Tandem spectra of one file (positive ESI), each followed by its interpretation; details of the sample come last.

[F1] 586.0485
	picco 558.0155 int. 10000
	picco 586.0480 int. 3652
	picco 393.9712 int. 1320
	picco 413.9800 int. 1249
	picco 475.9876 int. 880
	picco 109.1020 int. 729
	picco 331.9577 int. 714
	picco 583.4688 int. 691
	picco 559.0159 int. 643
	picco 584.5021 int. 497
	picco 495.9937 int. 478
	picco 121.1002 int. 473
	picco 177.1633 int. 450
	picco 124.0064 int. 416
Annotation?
By mass alone: 109.1020 C8H13+. Tentative formulas, best first: C15H23N3NaO16P2+, score 0.22. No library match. RT 551 s.

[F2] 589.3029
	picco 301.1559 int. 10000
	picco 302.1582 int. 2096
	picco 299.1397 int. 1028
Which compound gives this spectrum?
[M+H]+ of C33H40N4O6; a weak lead is CCC1=C(C)C(=O)NC1=Cc1[nH]c(Cc2[nH]c(CC3=NC(=O)C(C)=C3CC)c(CCC(=O)O)c2C)c(C)c1CCC(=O)O or something close to it. Class: Tetrapyrroles and derivatives. RT 460 s.
Structure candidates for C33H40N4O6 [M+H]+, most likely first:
CCC1=C(C)C(=Cc2[nH]c(Cc3[nH]c(C=C4NC(=O)C(CC)=C4C)c(C)c3CCC(=O)O)c(CCC(=O)O)c2C)NC1=O: 0.25
CCC1=C(C)C(=Cc2[nH]c(Cc3[nH]c(C=C4NC(=O)C(C)=C4CC)c(C)c3CCC(=O)O)c(CCC(=O)O)c2C)NC1=O: 0.20
CCC1=C(C)C(=O)N=C1Cc1[nH]c(Cc2[nH]c(CC3=NC(=O)C(C)=C3CC)c(C)c2CCC(=O)O)c(CCC(=O)O)c1C: 0.06
CCC1=C(C)C(=O)NC1=Cc1[nH]c(Cc2[nH]c(CC3=NC(=O)C(C)=C3CC)c(CCC(=O)O)c2C)c(C)c1CCC(=O)O: 0.04
none of these: 0.45

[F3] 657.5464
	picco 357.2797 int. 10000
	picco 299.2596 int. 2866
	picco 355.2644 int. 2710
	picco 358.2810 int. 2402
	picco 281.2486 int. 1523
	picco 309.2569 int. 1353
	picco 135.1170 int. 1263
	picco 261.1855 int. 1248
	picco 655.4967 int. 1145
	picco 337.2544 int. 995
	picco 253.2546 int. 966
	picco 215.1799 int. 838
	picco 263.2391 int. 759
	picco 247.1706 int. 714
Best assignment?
C42H73O5+; most likely C42H72O5 as [M+H]+. No structure assigned. RT 504 s.
Structure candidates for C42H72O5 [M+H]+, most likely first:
CCCCCCCCC=CCCCCCCCC(=O)OC1CCC2(C)C(CCC3C2CC(O)C2(C)C(C(C)CCC(=O)O)CCC32)C1: 0.30
CCCCCCCCC=CCCCCCCCC(=O)OC1CCC2(C)C(C1)CC(O)C1C2CCC2(C)C(C(C)CCC(=O)O)CCC12 (in silico): 0.06
CCCCCCCCC=CCCCCCCCC(=O)OC1CC2CC(O)CCC2(C)C2CCC3(C)C(C(C)CCC(=O)O)CCC3C12: 0.03
none of these: 0.61

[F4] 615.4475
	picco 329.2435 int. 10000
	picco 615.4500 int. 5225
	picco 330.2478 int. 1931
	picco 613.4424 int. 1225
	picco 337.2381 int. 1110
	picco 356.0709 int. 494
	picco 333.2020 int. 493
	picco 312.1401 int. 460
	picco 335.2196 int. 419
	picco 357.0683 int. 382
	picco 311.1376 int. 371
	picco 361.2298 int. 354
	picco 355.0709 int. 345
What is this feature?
Likely siloxane background ion. This scan alone may not settle the call. RT 458 s.

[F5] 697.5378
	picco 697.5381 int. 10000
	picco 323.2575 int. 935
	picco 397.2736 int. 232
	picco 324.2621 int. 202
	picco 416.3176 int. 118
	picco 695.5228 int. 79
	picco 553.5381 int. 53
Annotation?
C42H74NaO6+; most likely C42H74O6 as [M+Na]+. No structure assigned. RT 514 s.
Structure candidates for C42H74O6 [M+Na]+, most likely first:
CCCCCCC(O)CCCCCCCCCCC(=O)OC1CCC2(C)C(CCC3C2CC(O)C2(C)C(C(C)CCC(=O)O)CCC32)C1 (in silico): 0.14
CCCCCCC(O)CCCCCCCCCCC(=O)OC1CCC2(C)C(C1)CC(O)C1C2CCC2(C)C(C(C)CCC(=O)O)CCC12 (in silico): 0.04
none of these: 0.82

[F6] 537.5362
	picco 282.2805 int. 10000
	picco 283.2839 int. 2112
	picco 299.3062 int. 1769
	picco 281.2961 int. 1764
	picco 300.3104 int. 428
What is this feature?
[M+H]+ of C34H68N2O2; a weak lead is N-[2-(hexadecanoylamino)ethyl]hexadecanamide, CCCCCCCCCCCCCCCC(=O)NCCNC(=O)CCCCCCCCCCCCCCC or something close to it. Class: Fatty Acyls. RT 476 s.
Structure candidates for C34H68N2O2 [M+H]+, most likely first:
N-[2-(hexadecanoylamino)ethyl]hexadecanamide, CCCCCCCCCCCCCCCC(=O)NCCNC(=O)CCCCCCCCCCCCCCC: 0.68
none of these: 0.32

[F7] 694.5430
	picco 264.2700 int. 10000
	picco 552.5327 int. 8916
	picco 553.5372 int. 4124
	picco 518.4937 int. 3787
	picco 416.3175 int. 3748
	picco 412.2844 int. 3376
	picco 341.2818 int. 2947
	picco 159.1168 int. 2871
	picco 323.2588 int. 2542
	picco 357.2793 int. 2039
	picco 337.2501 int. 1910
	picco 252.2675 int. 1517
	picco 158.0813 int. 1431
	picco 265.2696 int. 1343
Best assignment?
Tentative composition C44H72NO5+. RT 510 s.

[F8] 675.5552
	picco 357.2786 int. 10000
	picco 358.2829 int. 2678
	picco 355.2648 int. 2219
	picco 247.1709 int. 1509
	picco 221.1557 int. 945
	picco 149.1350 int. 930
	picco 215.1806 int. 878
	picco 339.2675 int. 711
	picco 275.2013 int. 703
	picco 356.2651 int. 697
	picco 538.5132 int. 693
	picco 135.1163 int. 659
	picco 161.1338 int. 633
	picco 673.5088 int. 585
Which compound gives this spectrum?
Tentative composition C42H75O6+. RT 506 s.

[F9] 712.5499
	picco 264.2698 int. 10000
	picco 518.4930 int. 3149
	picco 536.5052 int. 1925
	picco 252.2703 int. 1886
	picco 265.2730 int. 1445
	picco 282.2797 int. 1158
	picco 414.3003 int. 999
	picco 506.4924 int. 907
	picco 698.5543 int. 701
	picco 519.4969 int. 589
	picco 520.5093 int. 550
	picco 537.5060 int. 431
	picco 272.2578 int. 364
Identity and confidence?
Tentative composition C44H74NO6+. RT 508 s.
Structure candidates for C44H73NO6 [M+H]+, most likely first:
CCCCCC=CCC=CCCCCCCCC(=O)OC1CCC2(C)C(CCC3C2CC(O)C2(C)C(C(C)CCC(=O)NCC(=O)O)CCC32)C1: 0.40
none of these: 0.60

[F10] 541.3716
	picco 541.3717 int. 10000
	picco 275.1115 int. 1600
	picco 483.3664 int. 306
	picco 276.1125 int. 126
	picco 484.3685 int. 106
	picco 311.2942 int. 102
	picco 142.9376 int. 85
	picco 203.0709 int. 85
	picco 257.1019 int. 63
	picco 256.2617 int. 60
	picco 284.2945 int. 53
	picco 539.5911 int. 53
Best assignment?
[M+Na]+ of C28H54O8; probably CCCCCCCCCCCCCCCCCC(=O)OCCOCCOCCOCCOCC(=O)O or a near isomer. Class: Carboxylic acids and derivatives. RT 452 s.
Structure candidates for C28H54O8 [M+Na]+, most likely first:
CCCCCCCCCCCCCCCCCC(=O)OCCOCCOCCOCCOCC(=O)O: 0.74
none of these: 0.26

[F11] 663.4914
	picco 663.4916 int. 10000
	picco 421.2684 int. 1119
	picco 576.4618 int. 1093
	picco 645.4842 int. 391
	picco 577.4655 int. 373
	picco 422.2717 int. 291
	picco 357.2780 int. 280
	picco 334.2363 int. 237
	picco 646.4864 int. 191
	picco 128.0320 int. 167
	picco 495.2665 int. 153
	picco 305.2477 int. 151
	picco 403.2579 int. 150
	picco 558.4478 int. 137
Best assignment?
Precursor loses H2O to 645.4842. [M+Na]+ of C36H68N2O7; a weak lead is Topostin D (D640), CCCCCCCCCCCCCC(CC(=O)NCC(=O)NC(CO)C(=O)O)OC(=O)CCCCCCCCCCCC(C)C or something close to it. Class: Carboxylic acids and derivatives. RT 537 s.
Structure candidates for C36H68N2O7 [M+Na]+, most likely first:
CC(C)CCCCCCCCCCCC(=O)OC(CCCCCCCCCCC(C)C)CC(=O)NCC(=O)NC(CO)C(=O)O: 0.30
Topostin D (D640), CCCCCCCCCCCCCC(CC(=O)NCC(=O)NC(CO)C(=O)O)OC(=O)CCCCCCCCCCCC(C)C: 0.11
NAGlySer 15:0/16:0, CCCCCCCCCCCCCCC(=O)OC(CCCCCCCC)CCCCCCC(=O)NCC(=O)NC(CO)C(=O)O: 0.04
CC(C)CCCCCCCCCCCC(CC(=O)NCC(=O)NC(CO)C(=O)O)OC(=O)CCCCCCCCCCC(C)C (in silico): 0.03
none of these: 0.52

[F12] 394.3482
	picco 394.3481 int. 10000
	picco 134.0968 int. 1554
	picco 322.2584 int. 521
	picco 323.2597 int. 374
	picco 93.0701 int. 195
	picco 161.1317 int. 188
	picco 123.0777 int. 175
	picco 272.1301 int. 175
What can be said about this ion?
[M+H]+ of C28H43N, probably DODPA, CC(C)(C)CC(C)(C)c1ccc(Nc2ccc(C(C)(C)CC(C)(C)C)cc2)cc1. Class: Benzene and substituted derivatives. This scan alone may not settle the call. RT 521 s.
Structure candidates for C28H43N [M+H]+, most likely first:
DODPA, CC(C)(C)CC(C)(C)c1ccc(Nc2ccc(C(C)(C)CC(C)(C)C)cc2)cc1: 0.72
CCC(C)CC(C)(C)c1ccc(Nc2ccc(C(C)(C)CC(C)(C)C)cc2)cc1: 0.07
none of these: 0.21

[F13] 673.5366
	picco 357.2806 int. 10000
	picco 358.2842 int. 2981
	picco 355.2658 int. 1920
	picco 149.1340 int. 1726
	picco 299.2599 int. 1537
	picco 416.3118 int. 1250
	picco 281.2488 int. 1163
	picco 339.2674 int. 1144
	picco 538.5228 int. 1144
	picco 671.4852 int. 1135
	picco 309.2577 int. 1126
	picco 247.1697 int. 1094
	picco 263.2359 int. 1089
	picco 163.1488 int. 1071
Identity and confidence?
By mass alone: 163.1488 C12H19+, 149.1340 C11H17+. Formula: undetermined. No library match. RT 490 s.

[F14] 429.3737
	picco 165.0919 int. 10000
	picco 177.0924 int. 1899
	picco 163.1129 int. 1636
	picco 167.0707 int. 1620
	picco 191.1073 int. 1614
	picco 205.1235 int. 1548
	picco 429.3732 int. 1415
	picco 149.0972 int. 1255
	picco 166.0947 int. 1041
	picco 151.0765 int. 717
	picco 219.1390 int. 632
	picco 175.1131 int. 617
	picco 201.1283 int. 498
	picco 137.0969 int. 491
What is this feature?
Tentative composition C29H49O2+. RT 534 s.
Structure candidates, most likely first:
Cc1c(C)c2c(c(C)c1O)C=CC(C)(CCCC(C)CCCC(C)CCCC(C)C)O2 as [M+H]+: 0.30
Tocopherylquinone, CC1=C(C)C(=O)C(CCC(C)(O)CCCC(C)CCCC(C)CCCC(C)C)=C(C)C1=O as [M+H-H2O]+: 0.07
none of these: 0.63

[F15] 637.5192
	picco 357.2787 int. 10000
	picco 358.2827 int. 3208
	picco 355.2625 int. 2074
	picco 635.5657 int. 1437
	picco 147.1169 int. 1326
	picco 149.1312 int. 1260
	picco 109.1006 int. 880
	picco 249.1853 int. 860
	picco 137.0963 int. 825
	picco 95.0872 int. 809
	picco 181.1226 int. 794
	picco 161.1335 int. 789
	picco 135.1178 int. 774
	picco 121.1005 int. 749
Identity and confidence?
Tentative composition C42H69O4+. This scan alone may not settle the call. RT 553 s.

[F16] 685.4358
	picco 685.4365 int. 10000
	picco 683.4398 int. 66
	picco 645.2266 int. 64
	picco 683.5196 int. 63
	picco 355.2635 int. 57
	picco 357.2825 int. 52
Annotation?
Ion formula C42H63NaO4P+; adduct and structure open. This ion alone may not settle the call. RT 459 s.

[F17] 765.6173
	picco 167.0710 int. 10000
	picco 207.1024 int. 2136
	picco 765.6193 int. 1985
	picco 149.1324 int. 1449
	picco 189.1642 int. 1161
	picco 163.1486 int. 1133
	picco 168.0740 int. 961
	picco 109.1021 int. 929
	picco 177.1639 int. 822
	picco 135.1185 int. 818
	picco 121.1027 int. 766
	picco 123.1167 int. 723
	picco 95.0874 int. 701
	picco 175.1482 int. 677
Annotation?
By mass alone: 163.1486 C12H19+, 135.1185 C10H15+, 109.1021 C8H13+. Formula: undetermined. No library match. RT 553 s.

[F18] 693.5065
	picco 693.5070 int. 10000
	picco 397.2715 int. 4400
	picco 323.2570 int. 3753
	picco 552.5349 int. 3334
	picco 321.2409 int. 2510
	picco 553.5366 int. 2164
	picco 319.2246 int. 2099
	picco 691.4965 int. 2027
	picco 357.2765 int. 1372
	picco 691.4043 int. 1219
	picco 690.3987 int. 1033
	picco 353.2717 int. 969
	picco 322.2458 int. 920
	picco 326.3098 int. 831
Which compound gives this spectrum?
[M+Na]+ of C42H70O6; probably cholic acid-C18:2, CCCCCC=CCC=CCCCCCCCC(=O)OC1CCC2(C)C(C1)CC(O)C1C2CC(O)C2(C)C(C(C)CCC(=O)O)CCC12 or a near isomer. Class: Steroids and steroid derivatives. This ion alone may not settle the call. RT 503 s.

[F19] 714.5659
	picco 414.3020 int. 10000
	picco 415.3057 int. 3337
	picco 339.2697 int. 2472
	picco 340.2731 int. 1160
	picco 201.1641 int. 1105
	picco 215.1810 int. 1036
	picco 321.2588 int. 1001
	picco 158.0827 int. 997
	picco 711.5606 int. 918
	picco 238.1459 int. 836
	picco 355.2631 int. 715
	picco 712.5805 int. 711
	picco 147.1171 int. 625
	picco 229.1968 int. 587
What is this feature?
C44H76NO6+; most likely C44H75NO6 as [M+H]+. No structure assigned. RT 534 s.
Structure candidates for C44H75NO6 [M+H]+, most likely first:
CCCCCCCCC=CCCCCCCCC(=O)OC1CCC2(C)C(CCC3C2CC(O)C2(C)C(C(C)CCC(=O)NCC(=O)O)CCC32)C1 (in silico): 0.14
none of these: 0.86

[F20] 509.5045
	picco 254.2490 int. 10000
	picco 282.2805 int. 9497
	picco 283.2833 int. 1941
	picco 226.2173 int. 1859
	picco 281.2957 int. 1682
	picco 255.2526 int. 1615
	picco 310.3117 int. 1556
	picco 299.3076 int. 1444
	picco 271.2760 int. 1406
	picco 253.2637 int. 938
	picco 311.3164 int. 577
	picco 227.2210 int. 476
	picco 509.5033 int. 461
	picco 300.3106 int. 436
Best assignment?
[M+H]+ of C32H64N2O2; a weak lead is N-[2-(tetradecanoylamino)ethyl]hexadecanamide, CCCCCCCCCCCCCCCC(=O)NCCNC(=O)CCCCCCCCCCCCC or something close to it. Class: Fatty Acyls. RT 565 s.
Structure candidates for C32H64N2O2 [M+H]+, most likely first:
N-[2-(tetradecanoylamino)ethyl]hexadecanamide, CCCCCCCCCCCCCCCC(=O)NCCNC(=O)CCCCCCCCCCCCC: 0.50
none of these: 0.50

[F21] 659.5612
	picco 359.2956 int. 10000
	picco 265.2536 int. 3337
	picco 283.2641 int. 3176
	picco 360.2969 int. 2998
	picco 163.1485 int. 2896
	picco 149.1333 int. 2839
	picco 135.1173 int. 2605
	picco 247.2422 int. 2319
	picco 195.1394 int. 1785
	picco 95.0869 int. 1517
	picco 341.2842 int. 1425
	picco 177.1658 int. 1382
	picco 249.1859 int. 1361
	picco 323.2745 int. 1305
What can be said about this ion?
C42H75O5+; most likely C42H74O5 as [M+H]+. No structure assigned. Class: Steroids and steroid derivatives. RT 566 s.

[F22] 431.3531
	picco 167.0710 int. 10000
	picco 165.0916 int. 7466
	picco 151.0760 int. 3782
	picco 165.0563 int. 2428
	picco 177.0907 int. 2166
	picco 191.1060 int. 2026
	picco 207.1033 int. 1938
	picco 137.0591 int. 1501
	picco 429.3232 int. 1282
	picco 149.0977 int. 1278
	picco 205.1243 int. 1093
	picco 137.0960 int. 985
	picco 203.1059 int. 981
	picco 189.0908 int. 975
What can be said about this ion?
Tentative composition C28H47O3+. RT 529 s.
Structure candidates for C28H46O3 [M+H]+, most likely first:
CC1=C(C)C2=C(CCC(C)(CCCC(C)CCCC(C)CCCC(C)C)O2)C(=O)C1=O: 0.11
CC(=CCC1=C(O)C(C)=C(C)C(=O)C1=O)CCCC(C)CCCC(C)CCCC(C)C: 0.06
Cc1c(O)cc2c(c1C)OC(C)(CCCC(C)CCCC(C)CCCC(C)C)CC2=O: 0.05
Cc1c(O)cc2c(c1C=O)OC(C)(CCCC(C)CCCC(C)CCCC(C)C)CC2: 0.03
none of these: 0.75

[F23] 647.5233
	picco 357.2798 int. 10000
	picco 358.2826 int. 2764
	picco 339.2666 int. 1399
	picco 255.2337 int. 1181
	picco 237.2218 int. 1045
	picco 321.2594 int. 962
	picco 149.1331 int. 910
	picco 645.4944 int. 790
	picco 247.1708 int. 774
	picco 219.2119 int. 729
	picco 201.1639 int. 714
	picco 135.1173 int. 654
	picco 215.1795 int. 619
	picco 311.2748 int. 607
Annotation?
By mass alone: 149.1331 C11H17+, 135.1173 C10H15+. Formula: undetermined. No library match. RT 480 s.

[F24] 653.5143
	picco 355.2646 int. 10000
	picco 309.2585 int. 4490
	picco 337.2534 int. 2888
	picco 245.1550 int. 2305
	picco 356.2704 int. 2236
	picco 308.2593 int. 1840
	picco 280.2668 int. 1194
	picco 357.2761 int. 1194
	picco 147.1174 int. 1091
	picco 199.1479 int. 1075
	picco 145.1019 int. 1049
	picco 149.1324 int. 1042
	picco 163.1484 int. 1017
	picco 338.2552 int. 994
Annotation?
C42H69O5+; most likely C42H68O5 as [M+H]+. No structure assigned. RT 548 s.
Structure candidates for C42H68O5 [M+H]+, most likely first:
CCCCCC=CCC=CCCCCCCCC(=O)OC1CCC2(C)C(CCC3C2CC(=O)C2(C)C(C(C)CCC(=O)O)CCC32)C1 (in silico): 0.21
none of these: 0.79

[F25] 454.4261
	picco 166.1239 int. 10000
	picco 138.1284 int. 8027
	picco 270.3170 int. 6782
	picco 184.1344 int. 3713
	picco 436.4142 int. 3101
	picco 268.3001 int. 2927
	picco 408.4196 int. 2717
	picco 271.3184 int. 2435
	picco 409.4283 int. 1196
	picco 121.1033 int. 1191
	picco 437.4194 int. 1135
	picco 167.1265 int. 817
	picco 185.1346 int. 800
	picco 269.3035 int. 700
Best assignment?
[M+H]+ of C28H55NO3; a weak lead is 10-(octadecylamino)-10-oxodecanoic acid, CCCCCCCCCCCCCCCCCCNC(=O)CCCCCCCCC(=O)O or something close to it. Class: Fatty Acyls. RT 473 s.
Structure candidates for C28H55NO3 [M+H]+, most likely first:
10-(octadecylamino)-10-oxodecanoic acid, CCCCCCCCCCCCCCCCCCNC(=O)CCCCCCCCC(=O)O: 0.69
none of these: 0.31

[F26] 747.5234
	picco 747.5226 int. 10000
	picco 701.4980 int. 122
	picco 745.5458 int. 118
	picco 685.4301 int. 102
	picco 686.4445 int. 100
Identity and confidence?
Tentative composition C38H76NaO12+. This scan alone may not settle the call. RT 454 s.

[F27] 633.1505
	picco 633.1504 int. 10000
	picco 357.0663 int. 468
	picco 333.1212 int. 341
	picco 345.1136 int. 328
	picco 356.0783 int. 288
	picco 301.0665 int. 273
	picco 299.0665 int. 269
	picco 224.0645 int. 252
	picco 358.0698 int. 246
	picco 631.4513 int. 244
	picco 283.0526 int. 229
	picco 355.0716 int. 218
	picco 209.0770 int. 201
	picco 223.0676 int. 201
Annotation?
Likely siloxane background ion. This scan alone may not settle the call. RT 460 s.

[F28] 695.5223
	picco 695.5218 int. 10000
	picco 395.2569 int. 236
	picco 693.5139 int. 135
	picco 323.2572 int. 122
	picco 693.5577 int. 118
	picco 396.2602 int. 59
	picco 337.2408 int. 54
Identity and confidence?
Tentative composition C42H72NaO6+. RT 496 s.

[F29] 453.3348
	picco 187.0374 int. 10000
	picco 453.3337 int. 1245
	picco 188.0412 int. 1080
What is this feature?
Tentative composition C28H46NaO3+. RT 527 s.
Structure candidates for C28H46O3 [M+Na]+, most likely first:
Cc1c(O)cc2c(c1C=O)OC(C)(CCCC(C)CCCC(C)CCCC(C)C)CC2: 0.11
Cc1cc(O)c(C=O)c2c1OC(C)(CCCC(C)CCCC(C)CCCC(C)C)CC2: 0.10
CC(=O)c1c(O)ccc2c1OC(C)(CCCC(C)CCCC(C)CCCC(C)C)CC2: 0.06
CC(=O)c1cc2c(cc1O)OC(C)(CCCC(C)CCCC(C)CCCC(C)C)CC2: 0.04
none of these: 0.69
